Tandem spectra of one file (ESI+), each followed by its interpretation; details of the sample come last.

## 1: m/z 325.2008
209.118:100[C12H17O3+] 237.112:90[C13H17O4+] 269.139:22[C14H21O5+] 293.176:14[C17H25O4+] 325.202:8[C18H29O5+ (precursor)] 191.107:4[C12H15O2+]
Interpretation: Ion C18H29O5+, likely [M+H]+ of C18H28O5; structure open. RT 10.1 min.

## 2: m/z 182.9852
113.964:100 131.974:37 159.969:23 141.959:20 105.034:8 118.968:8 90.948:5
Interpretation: Likely inorganic or metal-containing ion. RT 10.1 min.

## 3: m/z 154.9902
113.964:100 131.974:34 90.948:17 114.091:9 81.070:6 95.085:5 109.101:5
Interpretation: Probably not a sample metabolite as such: iron adduct ion, FeC4H7N2O+. RT 10.2 min.

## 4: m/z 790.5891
117.091:100[C6H13O2+] 175.133:49[C9H19O3+] 115.075:14[C6H11O2+] 184.074:13[C9H12O4+•] 233.175:12[C12H25O4+] 447.347:7 101.096:6[C6H13O+]
Interpretation: Likely CC(O)COC(C)COC(C)COC(C)COC(C)COC(C)COC(C)COC(C)COC(C)COC(C)COC(C)COC(C)COC(C)CO (C39H80O14, [M+NH4]+). Class: Organooxygen compounds. RT 10.0 min.
Candidates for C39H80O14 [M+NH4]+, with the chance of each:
  CC(O)COC(C)COC(C)COC(C)COC(C)COC(C)COC(C)COC(C)COC(C)COC(C)COC(C)COC(C)COC(C)CO: 0.75
  something else: 0.25

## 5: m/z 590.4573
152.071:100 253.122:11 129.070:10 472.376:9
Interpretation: Tentative formulas, best first: C39H60NO3+ (100% of fragment height). Assuming C39H60NO3+: fragment formulas: 472.376 C30H50NO3+, 253.122 C17H17O2+, 152.071 C8H10NO2+, 129.070 C10H9+. RT 10.4 min.

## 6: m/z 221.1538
165.091:100[C10H13O2+] 221.154:26[C14H21O2+ (precursor)] 137.096:22[C9H13O+] 137.060:21[C8H9O2+] 119.086:20[C9H11+] 151.075:18[C9H11O2+] 156.970:16 80.948:10 175.149:9[C13H19+] 147.044:7 147.081:7[C10H11O+] 165.055:6 203.144:6[C14H19O+] 161.134:5
Interpretation: Tentatively 2,6-Di-tert-butyl-1,4-benzoquinone, CC(C)(C)C1=CC(=O)C=C(C(C)(C)C)C1=O (C14H20O2, [M+H]+). RT 10.2 min.
Candidates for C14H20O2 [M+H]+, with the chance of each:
  2,6-Di-tert-butyl-1,4-benzoquinone, CC(C)(C)C1=CC(=O)C=C(C(C)(C)C)C1=O: 0.62
  CC(C)(C)C1=CC(=O)C(C(C)(C)C)=CC1=O: 0.07
  2,2,5,7,8-Pentamethyl-6-chromanol, Cc1c(C)c2c(c(C)c1O)CCC(C)(C)O2: 0.06
  2,6-di(butan-2-yl)cyclohexa-2,5-diene-1,4-dione, CCC(C)C1=CC(=O)C=C(C(C)CC)C1=O: 0.04
  something else: 0.21

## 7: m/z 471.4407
229.180:100[C13H25O3+] 85.101:32[C6H13+] 453.429:28[C29H57O3+] 95.086:18[C7H11+] 257.211:18[C15H29O3+] 155.143:16[C10H19O+] 81.070:9[C6H9+] 89.060:7 83.086:4[C6H11+] 429.704:4
Interpretation: Ion formula probably C29H59O4+. RT 10.4 min.

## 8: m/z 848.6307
117.091:100[C6H13O2+] 175.133:36[C9H19O3+] 115.075:14[C6H11O2+] 233.175:10[C12H25O4+] 447.347:9[C28H47O4+]
Interpretation: Likely CC(O)COC(C)COC(C)COC(C)COC(C)COC(C)COC(C)COC(C)COC(C)COC(C)COC(C)COC(C)COC(C)COC(C)CO (C42H86O15, [M+NH4]+). Class: Organooxygen compounds. RT 10.2 min.
Candidates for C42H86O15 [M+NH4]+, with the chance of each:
  CC(O)COC(C)COC(C)COC(C)COC(C)COC(C)COC(C)COC(C)COC(C)COC(C)COC(C)COC(C)COC(C)COC(C)CO: 0.77
  something else: 0.23

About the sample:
Acquired on: Q-Exactive
Method: Q-Exactive LC-MS/MS
Run type: blank
Title: DOM Scripps Pier - 02162016
Keywords: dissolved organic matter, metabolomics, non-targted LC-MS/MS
